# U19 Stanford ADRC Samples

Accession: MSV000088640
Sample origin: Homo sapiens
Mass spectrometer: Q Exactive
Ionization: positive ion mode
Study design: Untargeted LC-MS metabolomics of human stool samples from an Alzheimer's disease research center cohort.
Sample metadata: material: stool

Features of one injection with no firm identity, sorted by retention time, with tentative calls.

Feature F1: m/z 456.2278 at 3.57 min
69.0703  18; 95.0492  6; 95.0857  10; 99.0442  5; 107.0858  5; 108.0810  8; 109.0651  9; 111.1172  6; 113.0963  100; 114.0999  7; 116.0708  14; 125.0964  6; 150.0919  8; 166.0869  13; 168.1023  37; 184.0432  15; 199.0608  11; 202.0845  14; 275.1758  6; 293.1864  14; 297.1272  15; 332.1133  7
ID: Low-mass fragments fit 166.0869 C9H12NO2+, 150.0919 C9H12NO+, 125.0964 C8H13O+, 116.0708 C5H10NO2+, 113.0963 C7H13O+, 111.1172 C8H15+, 109.0651 C7H9O+, 108.0810 C7H10N+, 107.0858 C8H11+, 99.0442 C5H7O2+, 95.0857 C7H11+, 95.0492 C6H7O+, 69.0703 C5H9+.

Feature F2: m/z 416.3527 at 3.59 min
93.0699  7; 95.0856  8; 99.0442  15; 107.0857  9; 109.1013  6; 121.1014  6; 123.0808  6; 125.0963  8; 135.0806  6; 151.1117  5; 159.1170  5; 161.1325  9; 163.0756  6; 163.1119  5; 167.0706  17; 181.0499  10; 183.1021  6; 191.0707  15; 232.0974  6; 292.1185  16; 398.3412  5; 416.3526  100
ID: Tentative composition C27H46NO2+. Estimated probability 0.68.
Peak assignments: 416.3526 precursor; 398.3412 C27H44NO+ (loss of H2O); 163.1119 C11H15O+; 163.0756 C10H11O2+; 161.1325 C12H17+; 159.1170 C12H15+; 151.1117 C10H15O+; 135.0806 C9H11O+; 125.0963 C8H13O+; 123.0808 C8H11O+; 121.1014 C9H13+; 109.1013 C8H13+; 107.0857 C8H11+; 99.0442 C5H7O2+; 95.0856 C7H11+; 93.0699 C7H9+

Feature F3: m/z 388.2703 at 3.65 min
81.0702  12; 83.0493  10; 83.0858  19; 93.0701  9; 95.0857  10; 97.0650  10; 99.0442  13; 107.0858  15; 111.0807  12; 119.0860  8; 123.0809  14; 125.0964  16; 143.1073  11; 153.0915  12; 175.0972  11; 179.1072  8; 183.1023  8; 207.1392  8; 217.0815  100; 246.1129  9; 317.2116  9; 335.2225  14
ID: Tentative composition C20H38NO6+. Estimated probability 0.59.
Peak assignments: 335.2225 C20H31O4+ (loss of 2 H2O + NH3); 317.2116 C20H29O3+ (loss of H9NO3); 207.1392 C13H19O2+; 183.1023 C10H15O3+; 179.1072 C11H15O2+; 175.0972 C8H15O4+; 153.0915 C9H13O2+; 143.1073 C8H15O2+; 125.0964 C8H13O+; 123.0809 C8H11O+; 119.0860 C9H11+; 111.0807 C7H11O+; 107.0858 C8H11+; 99.0442 C5H7O2+; 97.0650 C6H9O+; 95.0857 C7H11+; 93.0701 C7H9+; 83.0858 C6H11+; 83.0493 C5H7O+; 81.0702 C6H9+

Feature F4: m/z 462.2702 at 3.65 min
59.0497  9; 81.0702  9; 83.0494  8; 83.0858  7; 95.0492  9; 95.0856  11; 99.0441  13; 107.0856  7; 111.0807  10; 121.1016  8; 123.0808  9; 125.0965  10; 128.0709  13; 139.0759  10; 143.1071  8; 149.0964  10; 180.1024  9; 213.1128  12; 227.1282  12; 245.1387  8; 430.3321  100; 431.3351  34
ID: Low-mass fragments fit 149.0964 C10H13O+, 143.1071 C8H15O2+, 139.0759 C8H11O2+, 128.0709 C6H10NO2+, 125.0965 C8H13O+, 123.0808 C8H11O+, 121.1016 C9H13+, 111.0807 C7H11O+, 107.0856 C8H11+, 99.0441 C5H7O2+, 95.0856 C7H11+, 95.0492 C6H7O+, 83.0858 C6H11+, 83.0494 C5H7O+, 81.0702 C6H9+, 59.0497 C3H7O+.

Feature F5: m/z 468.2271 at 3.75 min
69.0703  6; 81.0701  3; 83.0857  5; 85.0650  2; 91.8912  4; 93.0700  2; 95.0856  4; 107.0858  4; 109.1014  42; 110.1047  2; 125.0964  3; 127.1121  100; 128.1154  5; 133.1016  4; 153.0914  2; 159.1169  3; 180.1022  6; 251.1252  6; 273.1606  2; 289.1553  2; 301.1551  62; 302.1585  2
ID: Tentative composition C20H38NO9S+. This ion alone may not settle the call. Estimated probability 0.68.
Peak assignments: 180.1022 C10H14NO2+; 127.1121 C8H15O+; 109.1014 C8H13+; 83.0857 C6H11+; 69.0703 C5H9+

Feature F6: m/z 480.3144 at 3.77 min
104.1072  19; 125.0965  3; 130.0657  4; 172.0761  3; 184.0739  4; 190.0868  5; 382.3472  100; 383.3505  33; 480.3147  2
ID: Likely formula C27H45NO4S ([M+H]+, ion C27H46NO4S+). Likely class: Steroids and steroid derivatives. A better scan would help confirm this. Estimated probability 0.73.
Peak assignments: 480.3147 precursor; 382.3472 C27H44N+ (loss of H2O4S); 190.0868 C11H12NO2+; 104.1072 C5H14NO+

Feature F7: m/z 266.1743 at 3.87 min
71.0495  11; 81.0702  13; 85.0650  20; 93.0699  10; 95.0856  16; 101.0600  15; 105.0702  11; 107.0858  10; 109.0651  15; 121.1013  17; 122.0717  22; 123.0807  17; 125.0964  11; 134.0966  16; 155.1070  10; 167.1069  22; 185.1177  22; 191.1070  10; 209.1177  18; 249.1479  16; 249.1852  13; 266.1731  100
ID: Mass differences fit NH3 to 249.1479. Low-mass fragments fit 155.1070 C9H15O2+, 134.0966 C9H12N+, 125.0964 C8H13O+, 123.0807 C8H11O+, 121.1013 C9H13+, 109.0651 C7H9O+, 107.0858 C8H11+, 105.0702 C8H9+, 101.0600 C5H9O2+, 95.0856 C7H11+, 93.0699 C7H9+, 85.0650 C5H9O+, 81.0702 C6H9+, 71.0495 C4H7O+.

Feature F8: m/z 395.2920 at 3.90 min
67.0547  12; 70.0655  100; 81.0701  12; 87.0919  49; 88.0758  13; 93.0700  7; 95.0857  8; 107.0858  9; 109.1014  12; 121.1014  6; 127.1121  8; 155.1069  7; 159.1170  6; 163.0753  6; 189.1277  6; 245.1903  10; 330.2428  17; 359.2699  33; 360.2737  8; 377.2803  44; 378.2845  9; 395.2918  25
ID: Likely formula C22H38N2O4 ([M+H]+, ion C22H39N2O4+). Estimated probability 0.82.
Peak assignments: 395.2918 precursor; 377.2803 C22H37N2O3+ (loss of H2O); 359.2699 C22H35N2O2+ (loss of 2 H2O); 330.2428 C21H32NO2+ (loss of CH7NO2); 245.1903 C17H25O+; 189.1277 C13H17O+; 163.0753 C10H11O2+; 159.1170 C12H15+; 155.1069 C9H15O2+; 127.1121 C8H15O+; 121.1014 C9H13+; 109.1014 C8H13+; 107.0858 C8H11+; 95.0857 C7H11+; 93.0700 C7H9+; 88.0758 C4H10NO+; 87.0919 C4H11N2+; 81.0701 C6H9+; 70.0655 C4H8N+; 67.0547 C5H7+

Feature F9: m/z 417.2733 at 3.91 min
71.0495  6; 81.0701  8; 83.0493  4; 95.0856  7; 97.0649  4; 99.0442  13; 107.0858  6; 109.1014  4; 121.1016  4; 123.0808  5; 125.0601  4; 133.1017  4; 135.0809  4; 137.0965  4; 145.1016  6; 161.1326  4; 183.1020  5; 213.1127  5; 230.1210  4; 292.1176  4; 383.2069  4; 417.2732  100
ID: Tentative composition C22H38N2NaO4+. This ion alone may not settle the call. Estimated probability 0.79.
Peak assignments: 417.2732 precursor; 213.1127 C11H17O4+; 183.1020 C10H15O3+; 161.1326 C12H17+; 145.1016 C11H13+; 137.0965 C9H13O+; 135.0809 C9H11O+; 133.1017 C10H13+; 125.0601 C7H9O2+; 123.0808 C8H11O+; 121.1016 C9H13+; 109.1014 C8H13+; 107.0858 C8H11+; 99.0442 C5H7O2+; 97.0649 C6H9O+; 95.0856 C7H11+; 83.0493 C5H7O+; 81.0701 C6H9+; 71.0495 C4H7O+

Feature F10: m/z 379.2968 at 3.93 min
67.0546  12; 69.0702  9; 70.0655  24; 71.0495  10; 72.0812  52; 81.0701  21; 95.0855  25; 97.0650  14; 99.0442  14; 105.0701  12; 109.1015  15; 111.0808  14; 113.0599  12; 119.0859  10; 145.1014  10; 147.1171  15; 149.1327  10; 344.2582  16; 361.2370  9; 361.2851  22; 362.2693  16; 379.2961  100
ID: Tentative composition C22H39N2O3+. A better scan would help confirm this. Estimated probability 0.81.
Peak assignments: 379.2961 precursor; 362.2693 C22H36NO3+ (loss of NH3); 361.2851 C22H37N2O2+ (loss of H2O); 344.2582 C22H34NO2+ (loss of H2O + NH3); 149.1327 C11H17+; 147.1171 C11H15+; 145.1014 C11H13+; 119.0859 C9H11+; 113.0599 C6H9O2+; 111.0808 C7H11O+; 109.1015 C8H13+; 105.0701 C8H9+; 99.0442 C5H7O2+; 97.0650 C6H9O+; 95.0855 C7H11+; 81.0701 C6H9+; 72.0812 C4H10N+; 71.0495 C4H7O+; 70.0655 C4H8N+; 69.0702 C5H9+; 67.0546 C5H7+

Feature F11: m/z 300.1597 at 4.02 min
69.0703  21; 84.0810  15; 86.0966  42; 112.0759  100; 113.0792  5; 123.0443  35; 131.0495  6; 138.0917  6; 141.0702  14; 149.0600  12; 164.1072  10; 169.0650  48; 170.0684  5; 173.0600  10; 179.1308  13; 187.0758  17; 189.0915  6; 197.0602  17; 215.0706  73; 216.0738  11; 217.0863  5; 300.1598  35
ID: [M+H]+ of C18H21NO3; best candidate, uncertain: O=C(C=CC=CC=Cc1ccc(O)c(O)c1)N1CCCCC1. Estimated probability 0.56.
Candidates for C18H21NO3 [M+H]+, with the chance of each: O=C(C=CC=CC=Cc1ccc(O)c(O)c1)N1CCCCC1: 56%; other: 44%
Peak assignments: 300.1598 precursor; 217.0863 C13H13O3+ (loss of C5H9N); 215.0706 C13H11O3+ (loss of C5H11N); 197.0602 C13H9O2+; 189.0915 C12H13O2+; 187.0758 C12H11O2+; 179.1308 C11H17NO+•; 173.0600 C11H9O2+; 169.0650 C12H9O+; 164.1072 C10H14NO+; 149.0600 C9H9O2+; 141.0702 C11H9+; 138.0917 C8H12NO+; 131.0495 C9H7O+; 123.0443 C7H7O2+; 112.0759 C6H10NO+; 86.0966 C5H12N+; 84.0810 C5H10N+; 69.0703 C5H9+

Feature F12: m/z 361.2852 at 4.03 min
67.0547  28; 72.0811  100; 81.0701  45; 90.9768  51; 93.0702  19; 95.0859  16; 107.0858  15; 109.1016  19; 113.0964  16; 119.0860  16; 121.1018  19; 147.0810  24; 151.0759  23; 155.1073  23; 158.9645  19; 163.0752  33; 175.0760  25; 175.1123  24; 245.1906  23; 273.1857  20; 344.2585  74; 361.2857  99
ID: Likely formula C22H36N2O2 ([M+H]+, ion C22H37N2O2+). Estimated probability 0.72.
Peak assignments: 361.2857 precursor; 344.2585 C22H34NO2+ (loss of NH3); 273.1857 C18H25O2+ (loss of C4H12N2); 245.1906 C17H25O+; 175.1123 C12H15O+; 175.0760 C11H11O2+; 163.0752 C10H11O2+; 155.1073 C9H15O2+; 151.0759 C9H11O2+; 147.0810 C10H11O+; 121.1018 C9H13+; 119.0860 C9H11+; 113.0964 C7H13O+; 109.1016 C8H13+; 107.0858 C8H11+; 95.0859 C7H11+; 93.0702 C7H9+; 81.0701 C6H9+; 72.0811 C4H10N+; 67.0547 C5H7+

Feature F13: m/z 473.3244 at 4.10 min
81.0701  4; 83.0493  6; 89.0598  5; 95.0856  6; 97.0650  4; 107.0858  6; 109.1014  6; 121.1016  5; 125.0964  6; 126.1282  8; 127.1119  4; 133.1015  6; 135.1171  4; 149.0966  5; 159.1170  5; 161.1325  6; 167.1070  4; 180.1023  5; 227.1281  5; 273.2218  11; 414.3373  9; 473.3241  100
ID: Likely formula C27H46O5 ([M+Na]+, ion C27H46NaO5+). Likely class: Steroids and steroid derivatives. This ion alone may not settle the call. Estimated probability 0.88.
Peak assignments: 473.3241 precursor; 273.2218 C19H29O+; 227.1281 C12H19O4+; 167.1070 C10H15O2+; 161.1325 C12H17+; 159.1170 C12H15+; 149.0966 C10H13O+; 135.1171 C10H15+; 133.1015 C10H13+; 127.1119 C8H15O+; 125.0964 C8H13O+; 121.1016 C9H13+; 109.1014 C8H13+; 107.0858 C8H11+; 97.0650 C6H9O+; 95.0856 C7H11+; 83.0493 C5H7O+; 81.0701 C6H9+

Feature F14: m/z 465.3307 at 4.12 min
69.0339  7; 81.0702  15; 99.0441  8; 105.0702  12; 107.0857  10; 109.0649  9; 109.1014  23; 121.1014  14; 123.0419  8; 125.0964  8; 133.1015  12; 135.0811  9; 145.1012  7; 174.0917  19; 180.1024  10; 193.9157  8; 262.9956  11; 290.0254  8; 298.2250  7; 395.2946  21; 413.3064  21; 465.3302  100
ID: Low-mass fragments fit 145.1012 C11H13+, 135.0811 C9H11O+, 133.1015 C10H13+, 125.0964 C8H13O+, 121.1014 C9H13+, 109.1014 C8H13+, 109.0649 C7H9O+, 107.0857 C8H11+, 105.0702 C8H9+, 99.0441 C5H7O2+, 81.0702 C6H9+, 69.0339 C4H5O+.

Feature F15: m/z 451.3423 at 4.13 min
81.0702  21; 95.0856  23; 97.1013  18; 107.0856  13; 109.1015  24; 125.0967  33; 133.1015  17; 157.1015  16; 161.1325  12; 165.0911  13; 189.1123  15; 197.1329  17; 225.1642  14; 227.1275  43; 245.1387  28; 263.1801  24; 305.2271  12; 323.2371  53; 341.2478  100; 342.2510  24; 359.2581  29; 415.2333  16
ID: Tentative composition C27H47O5+. Estimated probability 0.61.
Peak assignments: 245.1387 C12H21O5+; 227.1275 C12H19O4+; 225.1642 C17H21+; 197.1329 C15H17+; 189.1123 C9H17O4+; 165.0911 C10H13O2+; 161.1325 C12H17+; 157.1015 C12H13+; 133.1015 C10H13+; 125.0967 C8H13O+; 109.1015 C8H13+; 107.0856 C8H11+; 97.1013 C7H13+; 95.0856 C7H11+; 81.0702 C6H9+

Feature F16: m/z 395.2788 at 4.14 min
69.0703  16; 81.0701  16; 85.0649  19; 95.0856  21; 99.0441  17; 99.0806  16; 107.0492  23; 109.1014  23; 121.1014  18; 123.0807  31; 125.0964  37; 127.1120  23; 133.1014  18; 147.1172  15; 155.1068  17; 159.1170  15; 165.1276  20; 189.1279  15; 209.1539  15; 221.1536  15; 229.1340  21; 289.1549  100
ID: Low-mass fragments fit 165.1276 C11H17O+, 159.1170 C12H15+, 155.1068 C9H15O2+, 147.1172 C11H15+, 133.1014 C10H13+, 127.1120 C8H15O+, 125.0964 C8H13O+, 123.0807 C8H11O+, 121.1014 C9H13+, 109.1014 C8H13+, 107.0492 C7H7O+, 99.0806 C6H11O+, 99.0441 C5H7O2+, 95.0856 C7H11+, 85.0649 C5H9O+, 81.0701 C6H9+, 69.0703 C5H9+.

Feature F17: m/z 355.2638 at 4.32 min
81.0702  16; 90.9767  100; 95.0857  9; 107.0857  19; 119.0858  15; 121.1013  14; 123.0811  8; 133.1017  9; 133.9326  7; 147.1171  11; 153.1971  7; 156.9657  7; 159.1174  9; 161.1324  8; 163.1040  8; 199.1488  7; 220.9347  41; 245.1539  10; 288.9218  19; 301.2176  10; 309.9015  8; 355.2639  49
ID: The ion is C24H35O2+. A better scan would help confirm this.

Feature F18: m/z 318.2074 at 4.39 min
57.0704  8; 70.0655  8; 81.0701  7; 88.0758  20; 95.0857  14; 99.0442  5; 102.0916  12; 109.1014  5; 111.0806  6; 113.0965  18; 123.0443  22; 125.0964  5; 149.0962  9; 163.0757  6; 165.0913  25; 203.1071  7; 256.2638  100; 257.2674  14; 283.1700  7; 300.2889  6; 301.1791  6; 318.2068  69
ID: Tentative composition C19H28NO3+. This spectrum alone may not be enough to confirm it.

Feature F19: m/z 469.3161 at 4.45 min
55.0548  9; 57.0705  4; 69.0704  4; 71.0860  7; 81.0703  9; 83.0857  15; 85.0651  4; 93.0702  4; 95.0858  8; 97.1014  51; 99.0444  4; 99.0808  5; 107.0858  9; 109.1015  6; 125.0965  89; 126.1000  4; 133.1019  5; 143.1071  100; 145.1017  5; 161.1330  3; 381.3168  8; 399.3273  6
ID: Candidate ion formulas, none certain: C26H45O7+ (89% of fragment height). Under C26H45O7+: assigned ions: 145.1017 C11H13+, 143.1071 C8H15O2+, 133.1019 C10H13+, 125.0965 C8H13O+, 109.1015 C8H13+, 107.0858 C8H11+, 99.0808 C6H11O+, 97.1014 C7H13+, 95.0858 C7H11+, 83.0857 C6H11+, 81.0703 C6H9+, 71.0860 C5H11+, 69.0704 C5H9+, 55.0548 C4H7+.

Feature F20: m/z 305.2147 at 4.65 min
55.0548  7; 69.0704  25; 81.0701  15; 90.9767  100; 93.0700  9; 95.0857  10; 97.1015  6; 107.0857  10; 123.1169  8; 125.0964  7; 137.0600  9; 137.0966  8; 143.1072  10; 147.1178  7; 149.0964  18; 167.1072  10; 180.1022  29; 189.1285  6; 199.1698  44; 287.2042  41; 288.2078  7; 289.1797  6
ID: Mass differences fit H2O to 287.2042. Low-mass fragments fit 143.1072 C8H15O2+, 97.1015 C7H13+, 95.0857 C7H11+, 93.0700 C7H9+, 81.0701 C6H9+, 69.0704 C5H9+, 55.0548 C4H7+.

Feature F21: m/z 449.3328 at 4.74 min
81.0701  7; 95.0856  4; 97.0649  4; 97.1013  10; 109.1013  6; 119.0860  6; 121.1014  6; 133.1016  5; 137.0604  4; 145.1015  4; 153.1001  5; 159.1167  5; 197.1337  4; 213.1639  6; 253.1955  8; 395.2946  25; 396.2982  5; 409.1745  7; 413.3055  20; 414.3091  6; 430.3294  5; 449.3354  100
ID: Low-mass fragments fit 159.1167 C12H15+, 145.1015 C11H13+, 137.0604 C8H9O2+, 133.1016 C10H13+, 121.1014 C9H13+, 119.0860 C9H11+, 109.1013 C8H13+, 97.1013 C7H13+, 97.0649 C6H9O+, 95.0856 C7H11+, 81.0701 C6H9+.

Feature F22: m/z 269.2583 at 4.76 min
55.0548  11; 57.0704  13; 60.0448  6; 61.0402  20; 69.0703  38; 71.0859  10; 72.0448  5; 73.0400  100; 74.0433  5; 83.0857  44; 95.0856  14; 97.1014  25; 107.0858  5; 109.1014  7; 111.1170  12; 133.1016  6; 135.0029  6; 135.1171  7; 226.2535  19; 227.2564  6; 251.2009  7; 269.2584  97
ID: Likely formula C16H32N2O ([M+H]+, ion C16H33N2O+). Estimated probability 0.79.
Peak assignments: 269.2584 precursor; 226.2535 C15H32N+ (loss of HNCO); 135.1171 C10H15+; 133.1016 C10H13+; 111.1170 C8H15+; 109.1014 C8H13+; 107.0858 C8H11+; 97.1014 C7H13+; 95.0856 C7H11+; 83.0857 C6H11+; 73.0400 C2H5N2O+; 72.0448 C3H6NO+; 71.0859 C5H11+; 69.0703 C5H9+; 60.0448 C2H6NO+; 57.0704 C4H9+; 55.0548 C4H7+
